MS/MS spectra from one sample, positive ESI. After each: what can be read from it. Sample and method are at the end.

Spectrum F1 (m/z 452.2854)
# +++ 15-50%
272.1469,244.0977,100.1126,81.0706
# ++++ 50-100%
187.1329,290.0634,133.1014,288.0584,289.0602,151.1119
Ion formula probably C21H42NO9+. Confidence 0.57. Collision energy 27.5.
Peak formulas, by exact mass: 81.0706: C6H9+; 133.1014: C10H13+; 151.1119: C10H15O+; 187.1329: C10H19O3+; 244.0977: C14H14NO3+

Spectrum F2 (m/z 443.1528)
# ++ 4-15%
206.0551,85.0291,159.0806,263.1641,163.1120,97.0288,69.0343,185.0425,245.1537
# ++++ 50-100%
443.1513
Small ions: 163.1120 C11H15O+, 97.0288 C5H5O2+, 85.0291 C4H5O2+. Collision energy 27.5.

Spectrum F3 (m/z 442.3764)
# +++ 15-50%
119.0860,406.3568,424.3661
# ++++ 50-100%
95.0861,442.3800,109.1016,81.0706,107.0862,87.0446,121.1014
Neutral losses: H2O to 424.3661, 2 H2O to 406.3568. Small ions: 121.1014 C9H13+, 119.0860 C9H11+, 109.1016 C8H13+, 107.0862 C8H11+, 95.0861 C7H11+, 87.0446 C4H7O2+, 81.0706 C6H9+. Collision energy 27.5.

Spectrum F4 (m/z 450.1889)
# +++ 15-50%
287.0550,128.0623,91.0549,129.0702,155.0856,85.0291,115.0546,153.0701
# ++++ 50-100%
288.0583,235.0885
Small ions: 155.0856 C12H11+, 129.0702 C10H9+, 115.0546 C9H7+, 91.0549 C7H7+, 85.0291 C4H5O2+. Often a marker: 91.0549 (benzyl or tropylium); isomers are possible. Collision energy 27.5.

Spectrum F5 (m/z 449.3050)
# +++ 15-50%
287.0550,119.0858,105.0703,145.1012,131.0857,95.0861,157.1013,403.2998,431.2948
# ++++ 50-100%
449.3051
Composition C30H41O3+; not identified further. Confidence 1.00. Collision energy 27.5.
Peak formulas, by exact mass: 95.0861: C7H11+; 105.0703: C8H9+; 119.0858: C9H11+; 131.0857: C10H11+; 145.1012: C11H13+; 157.1013: C12H13+; 403.2998: C29H39O+ (CH2O2 lost); 431.2948: C30H39O2+ (H2O lost); 449.3051: precursor

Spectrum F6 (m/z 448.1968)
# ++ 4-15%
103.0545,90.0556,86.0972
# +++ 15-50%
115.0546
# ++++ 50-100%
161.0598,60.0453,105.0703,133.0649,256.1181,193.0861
Ion formula probably C23H30NO8+. Confidence 0.59. Collision energy 27.5.
Peak formulas, by exact mass: 60.0453: C2H6NO+; 86.0972: C5H12N+; 90.0556: C3H8NO2+; 103.0545: C8H7+; 105.0703: C8H9+; 115.0546: C9H7+; 133.0649: C9H9O+; 161.0598: C10H9O2+; 193.0861: C11H13O3+; 256.1181: C12H18NO5+

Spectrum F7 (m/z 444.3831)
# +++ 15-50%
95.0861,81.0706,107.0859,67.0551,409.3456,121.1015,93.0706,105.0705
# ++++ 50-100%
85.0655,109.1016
Ion formula probably C29H50NO2+. Confidence 0.89. Collision energy 27.5.
Peak formulas, by exact mass: 67.0551: C5H7+; 81.0706: C6H9+; 85.0655: C5H9O+; 93.0706: C7H9+; 95.0861: C7H11+; 105.0705: C8H9+; 107.0859: C8H11+; 109.1016: C8H13+; 121.1015: C9H13+

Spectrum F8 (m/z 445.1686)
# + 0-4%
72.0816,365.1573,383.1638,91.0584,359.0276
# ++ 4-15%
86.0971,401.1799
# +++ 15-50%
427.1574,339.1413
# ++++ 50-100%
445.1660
Ranked ion formulas (unconfirmed): C22H23F2N4O4+ 0.30. Neutral losses: CO2 to 401.1799. Small ions: 86.0971 C5H12N+. Often a marker: 86.0971 (leucine or isoleucine immonium); isomers are possible. Collision energy 27.5.

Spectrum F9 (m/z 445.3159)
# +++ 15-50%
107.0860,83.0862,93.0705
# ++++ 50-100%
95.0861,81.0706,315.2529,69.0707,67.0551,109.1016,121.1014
Ion formula probably C24H45O7+. Confidence 0.61. Collision energy 27.5.
Peak formulas, by exact mass: 67.0551: C5H7+; 69.0707: C5H9+; 81.0706: C6H9+; 83.0862: C6H11+; 93.0705: C7H9+; 95.0861: C7H11+; 107.0860: C8H11+; 109.1016: C8H13+; 121.1014: C9H13+; 315.2529: C18H35O4+

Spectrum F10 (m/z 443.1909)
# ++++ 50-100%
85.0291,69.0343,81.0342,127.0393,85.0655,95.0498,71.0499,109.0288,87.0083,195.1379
Likely formula C21H30O10 ([M+H]+, ion C21H31O10+). Confidence 0.73. Collision energy 27.5.
Peak formulas, by exact mass: 69.0343: C4H5O+; 71.0499: C4H7O+; 81.0342: C5H5O+; 85.0291: C4H5O2+; 85.0655: C5H9O+; 87.0083: C3H3O3+; 95.0498: C6H7O+; 109.0288: C6H5O2+; 127.0393: C6H7O3+; 195.1379: C12H19O2+

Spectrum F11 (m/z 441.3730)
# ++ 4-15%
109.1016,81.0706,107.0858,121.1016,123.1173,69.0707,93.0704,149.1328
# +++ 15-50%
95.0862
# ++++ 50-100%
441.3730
Likely formula C30H48O2 ([M+H]+, ion C30H49O2+). Class: Prenol lipids. Confidence 0.82. Collision energy 27.5.
Peak formulas, by exact mass: 69.0707: C5H9+; 81.0706: C6H9+; 93.0704: C7H9+; 95.0862: C7H11+; 107.0858: C8H11+; 109.1016: C8H13+; 121.1016: C9H13+; 123.1173: C9H15+; 149.1328: C11H17+; 441.3730: precursor
Possible structures for C30H48O2 [M+H]+ (probability): allobetulone, CC1(C)CCC23CCC4(C)C(CCC5C6(C)CCC(=O)C(C)(C)C6CCC54C)C2C1OC3 0.08; Canophyllal, CC1C(=O)CCC2C1(C)CCC1C2(C)CCC2(C)C3CC(C)(C)CCC3(C=O)CCC12C 0.06; not listed 0.86

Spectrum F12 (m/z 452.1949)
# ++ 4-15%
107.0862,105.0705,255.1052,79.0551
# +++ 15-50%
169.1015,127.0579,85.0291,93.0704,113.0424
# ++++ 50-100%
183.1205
Ranked ion formulas (unconfirmed): C19H34NO9S+ 0.38. Small ions: 169.1015 C13H13+, 107.0862 C8H11+, 105.0705 C8H9+, 93.0704 C7H9+, 85.0291 C4H5O2+. Collision energy 27.5.

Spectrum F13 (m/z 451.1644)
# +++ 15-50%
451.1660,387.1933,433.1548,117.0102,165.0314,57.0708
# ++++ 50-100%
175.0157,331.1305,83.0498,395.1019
Ion formula probably C19H33O8P2+. Confidence 0.61. Collision energy 27.5.
Peak formulas, by exact mass: 57.0708: C4H9+; 83.0498: C5H7O+; 165.0314: C5H10O4P+; 175.0157: C6H8O4P+; 395.1019: C15H25O8P2+ (C4H8 lost); 433.1548: C19H31O7P2+ (H2O lost); 451.1660: precursor

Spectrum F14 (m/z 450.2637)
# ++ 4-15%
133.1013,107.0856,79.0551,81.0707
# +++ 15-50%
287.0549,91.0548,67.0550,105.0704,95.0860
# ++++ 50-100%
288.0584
Small ions: 133.1013 C10H13+, 107.0856 C8H11+, 105.0704 C8H9+, 95.0860 C7H11+, 91.0548 C7H7+. Often a marker: 91.0548 (benzyl or tropylium); isomers are possible. Collision energy 27.5.

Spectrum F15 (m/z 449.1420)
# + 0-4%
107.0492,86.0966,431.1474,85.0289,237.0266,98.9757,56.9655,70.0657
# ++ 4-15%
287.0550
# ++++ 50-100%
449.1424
Small ions: 107.0492 C7H7O+, 86.0966 C5H12N+, 85.0289 C4H5O2+, 70.0657 C4H8N+. Often a marker: 86.0966 (leucine or isoleucine immonium), 70.0657 (proline immonium); isomers are possible. Collision energy 27.5.

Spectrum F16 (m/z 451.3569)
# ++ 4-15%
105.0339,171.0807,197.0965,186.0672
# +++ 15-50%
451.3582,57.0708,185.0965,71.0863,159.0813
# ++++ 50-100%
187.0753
[M+H]+ of C31H46O2; a weak lead is Phylloquinone, CC(=CCC1=C(C)C(=O)c2ccccc2C1=O)CCCC(C)CCCC(C)CCCC(C)C or something close to it. Class: Prenol lipids. Confidence 0.55. Collision energy 27.5.
Peak formulas, by exact mass: 57.0708: C4H9+; 71.0863: C5H11+; 105.0339: C7H5O+; 159.0813: C11H11O+; 171.0807: C12H11O+; 185.0965: C13H13O+; 186.0672: C12H10O2+•; 187.0753: C12H11O2+; 197.0965: C14H13O+; 451.3582: precursor
Possible structures for C31H46O2 [M+H]+ (probability): Phylloquinone, CC(=CCC1=C(C)C(=O)c2ccccc2C1=O)CCCC(C)CCCC(C)CCCC(C)C 0.55; CC(=CCC1=C(C)C(=O)c2ccccc2C1=O)CCCC(C)CCC(C)CCCCC(C)C 0.13; Cc1c2c(c3ccccc3c1O)OC(C)(CCCC(C)CCCC(C)CCCC(C)C)C=C2 0.06; not listed 0.26

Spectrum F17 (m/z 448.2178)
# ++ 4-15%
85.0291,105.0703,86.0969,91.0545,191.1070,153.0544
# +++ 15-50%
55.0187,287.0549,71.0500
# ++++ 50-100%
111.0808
Ion formula probably C20H34NO10+. Confidence 0.86. Collision energy 27.5.
Peak formulas, by exact mass: 55.0187: C3H3O+; 71.0500: C4H7O+; 85.0291: C4H5O2+; 86.0969: C5H12N+; 91.0545: C7H7+; 105.0703: C8H9+; 111.0808: C7H11O+; 153.0544: C8H9O3+; 191.1070: C12H15O2+
Possible structures for C20H30O10 [M+NH4]+ (probability): CC(=O)OC(C)CC(CC(CC1CC(OC(C)=O)CC(=O)O1)OC(C)=O)OC(C)=O 0.15; OC1COC(COCC2OC(OCCc3ccccc3)C(O)C(O)C2O)C(O)C1O 0.03; not listed 0.82

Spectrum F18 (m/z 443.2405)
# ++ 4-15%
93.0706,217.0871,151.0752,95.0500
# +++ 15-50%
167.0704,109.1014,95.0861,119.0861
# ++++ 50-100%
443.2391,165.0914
Ion formula probably C24H36NaO6+. Confidence 0.75. Collision energy 27.5.
Peak formulas, by exact mass: 93.0706: C7H9+; 95.0500: C6H7O+; 95.0861: C7H11+; 109.1014: C8H13+; 119.0861: C9H11+; 151.0752: C9H11O2+; 165.0914: C10H13O2+; 167.0704: C9H11O3+; 217.0871: C13H13O3+; 443.2391: precursor

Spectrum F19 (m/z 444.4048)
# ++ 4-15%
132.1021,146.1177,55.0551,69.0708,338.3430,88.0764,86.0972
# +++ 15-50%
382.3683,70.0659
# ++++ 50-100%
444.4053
Ion formula probably C26H54NO4+. Class: Organonitrogen compounds. Confidence 0.81. Collision energy 27.5.
Peak formulas, by exact mass: 55.0551: C4H7+; 69.0708: C5H9+; 70.0659: C4H8N+; 86.0972: C5H12N+; 88.0764: C4H10NO+; 132.1021: C6H14NO2+; 146.1177: C7H16NO2+; 338.3430: C22H44NO+; 382.3683: C24H48NO2+ (C2H6O2 lost); 444.4053: precursor
Possible structures (probability): CCCCCCCCC=CCCCCCCCCN(CCOCCO)CCOCCO as [M+H]+ 0.35; CCCCCCCCC=CCCCCCCCC[N+](CCO)(CCO)CCOCCO as [M]+ (in silico) 0.03; not listed 0.62

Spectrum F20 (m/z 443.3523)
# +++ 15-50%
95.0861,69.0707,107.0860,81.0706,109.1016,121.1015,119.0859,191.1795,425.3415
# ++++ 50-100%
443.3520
Likely formula C29H46O3 ([M+H]+, ion C29H47O3+). Confidence 0.77. Collision energy 27.5.
Peak formulas, by exact mass: 69.0707: C5H9+; 81.0706: C6H9+; 95.0861: C7H11+; 107.0860: C8H11+; 109.1016: C8H13+; 119.0859: C9H11+; 121.1015: C9H13+; 191.1795: C14H23+; 425.3415: C29H45O2+ (H2O lost); 443.3520: precursor

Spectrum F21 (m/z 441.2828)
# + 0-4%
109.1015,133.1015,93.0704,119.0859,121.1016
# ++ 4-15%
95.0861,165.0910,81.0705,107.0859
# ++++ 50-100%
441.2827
Ranked ion formulas (unconfirmed): C22H42NaO7+ 0.13. Small ions: 133.1015 C10H13+, 121.1016 C9H13+, 119.0859 C9H11+, 109.1015 C8H13+, 107.0859 C8H11+, 95.0861 C7H11+, 93.0704 C7H9+, 81.0705 C6H9+. Collision energy 27.5.

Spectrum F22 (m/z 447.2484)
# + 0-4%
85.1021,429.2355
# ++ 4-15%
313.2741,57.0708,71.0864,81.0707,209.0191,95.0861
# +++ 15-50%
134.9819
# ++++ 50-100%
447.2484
[M+Na]+ of C20H41O7P; a weak lead is CCCCCCCCCCCCCCCC(=O)OCC(O)COP(=O)(O)OC or something close to it. Class: Glycerophospholipids. Confidence 0.51. Collision energy 27.5.
Peak formulas, by exact mass: 57.0708: C4H9+; 71.0864: C5H11+; 81.0707: C6H9+; 85.1021: C6H13+; 95.0861: C7H11+; 134.9819: CH5NaO4P+; 209.0191: C4H11NaO6P+; 313.2741: C19H37O3+; 447.2484: precursor
Possible structures for C20H41O7P [M+Na]+ (probability): CCCCCCCCCCCCCCCC(=O)OCC(O)COP(=O)(O)OC 0.51; CCCCCCCCCCCCCCCC(=O)OC(CO)COP(=O)(O)OC (in silico) 0.05; not listed 0.44

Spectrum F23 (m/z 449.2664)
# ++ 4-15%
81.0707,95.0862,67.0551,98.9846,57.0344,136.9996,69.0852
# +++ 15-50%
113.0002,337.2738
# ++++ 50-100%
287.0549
Ion formula probably C22H42O7P+. This spectrum alone may not be enough to confirm it. Some main peaks are unassigned, so the spectrum may be mixed. Collision energy 27.5.

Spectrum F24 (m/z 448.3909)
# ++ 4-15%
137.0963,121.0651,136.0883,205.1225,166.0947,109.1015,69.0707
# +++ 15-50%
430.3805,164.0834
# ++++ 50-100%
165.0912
Ranked ion formulas (unconfirmed): C27H50N3O2+ 0.69. If right, neutral C27H49N3O2, [M+H]+. Assuming C27H50N3O2+: assigned ions: 430.3805 C27H48N3O+, 205.1225 C13H17O2+, 165.0912 C10H13O2+, 137.0963 C9H13O+, 121.0651 C8H9O+, 109.1015 C8H13+, 69.0707 C5H9+. Neutral losses: H2O to 430.3805. Collision energy 27.5.

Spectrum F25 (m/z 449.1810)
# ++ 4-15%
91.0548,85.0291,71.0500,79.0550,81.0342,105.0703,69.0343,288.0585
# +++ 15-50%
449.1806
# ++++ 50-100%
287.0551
Ranked ion formulas (unconfirmed): C23H29O9+ 0.79. If right, neutral C23H28O9, [M+H]+. Assuming C23H29O9+: fragment formulas: 287.0551 C15H11O6+, 105.0703 C8H9+, 91.0548 C7H7+, 85.0291 C4H5O2+, 81.0342 C5H5O+, 79.0550 C6H7+, 71.0500 C4H7O+, 69.0343 C4H5O+. Collision energy 27.5.

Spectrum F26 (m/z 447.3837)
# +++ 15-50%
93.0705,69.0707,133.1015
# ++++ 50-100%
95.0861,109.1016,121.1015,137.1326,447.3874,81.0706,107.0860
Ranked ion formulas (unconfirmed): C29H51O3+ 0.56. Assuming C29H51O3+: fragment formulas: 137.1326 C10H17+, 133.1015 C10H13+, 121.1015 C9H13+, 109.1016 C8H13+, 107.0860 C8H11+, 95.0861 C7H11+, 93.0705 C7H9+, 81.0706 C6H9+, 69.0707 C5H9+. Collision energy 27.5.

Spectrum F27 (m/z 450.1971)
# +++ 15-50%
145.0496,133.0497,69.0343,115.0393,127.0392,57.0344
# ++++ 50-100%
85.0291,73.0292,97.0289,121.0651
[M+NH4]+ of C19H28O11; a weak lead is OCC1OC(OCCc2ccc(O)cc2)C(OC2OCC(O)C(O)C2O)C(O)C1O or something close to it. Class: Organooxygen compounds. Confidence 0.52. Collision energy 27.5.
Peak formulas, by exact mass: 57.0344: C3H5O+; 69.0343: C4H5O+; 73.0292: C3H5O2+; 85.0291: C4H5O2+; 97.0289: C5H5O2+; 115.0393: C5H7O3+; 121.0651: C8H9O+; 127.0392: C6H7O3+; 133.0497: C5H9O4+; 145.0496: C6H9O4+
Possible structures for C19H28O11 [M+NH4]+ (probability): OCC1OC(OCCc2ccc(O)cc2)C(OC2OCC(O)C(O)C2O)C(O)C1O 0.29; OCCc1ccc(OC2OC(COC3OCC(O)C(O)C3O)C(O)C(O)C2O)cc1 0.09; Oc1ccc(CCOC2OC(COC3OCC(O)C(O)C3O)C(O)C(O)C2O)cc1 0.08; Darendoside A, OCC1OC(OCCc2ccc(O)cc2)C(OC2OCC(O)(CO)C2O)C(O)C1O 0.03; not listed 0.51

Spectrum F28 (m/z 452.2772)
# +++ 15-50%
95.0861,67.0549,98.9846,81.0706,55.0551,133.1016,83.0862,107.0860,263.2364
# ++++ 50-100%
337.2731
Composition C21H43NO7P+; not identified further. Class: Glycerophospholipids. Confidence 0.98. Collision energy 27.5.
Peak formulas, by exact mass: 55.0551: C4H7+; 67.0549: C5H7+; 81.0706: C6H9+; 83.0862: C6H11+; 95.0861: C7H11+; 98.9846: H4O4P+; 107.0860: C8H11+; 133.1016: C10H13+

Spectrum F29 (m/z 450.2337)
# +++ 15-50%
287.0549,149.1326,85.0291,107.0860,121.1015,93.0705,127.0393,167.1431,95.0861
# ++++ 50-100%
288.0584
Ion formula probably C20H36NO10+. This spectrum alone may not be enough to confirm it. Confidence 0.67. Collision energy 27.5.
Peak formulas, by exact mass: 85.0291: C4H5O2+; 93.0705: C7H9+; 95.0861: C7H11+; 107.0860: C8H11+; 121.1015: C9H13+; 127.0393: C6H7O3+; 149.1326: C11H17+; 167.1431: C11H19O+
Possible structures for C20H32O10 [M+NH4]+ (probability): 1,4,7,14,17,20-hexaoxacyclohexacosane-8,13,21,26-tetrone, O=C1CCCCC(=O)OCCOCCOC(=O)CCCCC(=O)OCCOCCO1 0.45; not listed 0.55

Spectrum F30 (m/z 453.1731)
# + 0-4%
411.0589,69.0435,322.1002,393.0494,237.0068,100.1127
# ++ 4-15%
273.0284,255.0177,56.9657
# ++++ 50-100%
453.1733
Small ions: 100.1127 C6H14N+. Collision energy 27.5.

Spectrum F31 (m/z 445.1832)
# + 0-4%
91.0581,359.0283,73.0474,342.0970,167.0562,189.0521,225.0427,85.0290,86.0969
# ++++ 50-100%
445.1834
Small ions: 86.0969 C5H12N+, 85.0290 C4H5O2+. Often a marker: 86.0969 (leucine or isoleucine immonium); isomers are possible. Collision energy 27.5.

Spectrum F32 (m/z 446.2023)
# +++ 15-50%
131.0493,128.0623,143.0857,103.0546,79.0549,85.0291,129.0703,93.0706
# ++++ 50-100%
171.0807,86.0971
Ion formula probably C20H32NO10+. Confidence 0.83. Collision energy 27.5.
Peak formulas, by exact mass: 79.0549: C6H7+; 85.0291: C4H5O2+; 93.0706: C7H9+; 103.0546: C8H7+; 128.0623: C10H8+•; 129.0703: C10H9+; 131.0493: C9H7O+; 143.0857: C11H11+; 171.0807: C12H11O+

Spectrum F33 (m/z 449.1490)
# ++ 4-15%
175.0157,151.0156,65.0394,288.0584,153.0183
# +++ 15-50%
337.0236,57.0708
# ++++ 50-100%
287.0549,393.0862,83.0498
Neutral losses: C4H8 to 393.0862. Small ions: 83.0498 C5H7O+. Collision energy 27.5.

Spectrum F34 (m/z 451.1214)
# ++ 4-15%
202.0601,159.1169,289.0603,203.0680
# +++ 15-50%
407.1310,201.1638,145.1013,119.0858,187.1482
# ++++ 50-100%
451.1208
Ranked ion formulas (unconfirmed): C19H24NaO11+ 0.61. If right, neutral C19H24O11, [M+Na]+. Assuming C19H24NaO11+: fragment formulas: 407.1310 C18H24NaO9+, 203.0680 C10H12NaO3+, 201.1638 C15H21+, 187.1482 C14H19+, 159.1169 C12H15+, 145.1013 C11H13+, 119.0858 C9H11+. Collision energy 27.5.

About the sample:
Species named by the depositors: Platycodon grandiflorus
Acquired on: Q Exactive
Study: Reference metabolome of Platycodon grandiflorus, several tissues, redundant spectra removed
